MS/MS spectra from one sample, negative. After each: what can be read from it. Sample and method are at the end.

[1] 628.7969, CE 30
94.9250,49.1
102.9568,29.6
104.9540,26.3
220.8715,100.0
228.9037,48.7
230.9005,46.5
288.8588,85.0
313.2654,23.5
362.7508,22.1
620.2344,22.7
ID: Reads as inorganic or metal-containing ion. (p = 0.80). Observed at 16.9 min.

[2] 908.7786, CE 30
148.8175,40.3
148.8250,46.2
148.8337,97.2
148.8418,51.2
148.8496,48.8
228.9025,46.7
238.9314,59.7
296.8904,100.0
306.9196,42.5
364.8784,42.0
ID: Reads as salt cluster ion (C12H12O24Cl2Na13-). (p = 0.78). Observed at 16.9 min.

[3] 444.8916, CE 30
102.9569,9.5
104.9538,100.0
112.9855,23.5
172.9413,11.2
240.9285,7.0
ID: Reads as inorganic or metal-containing ion. (p = 0.80). Observed at 17.0 min.

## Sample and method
Organism or sample type: Helicoverpa armigera
Instrument: Thermo Fusion Tribrid Orbitrap
Sample metadata: material: whole larvae; time: mid response (12-24 h); method: negative mode; treatment: artificial diet with rCanPI-7 protease inhibitor; medium: artificial diet; sample source: Mid
Project: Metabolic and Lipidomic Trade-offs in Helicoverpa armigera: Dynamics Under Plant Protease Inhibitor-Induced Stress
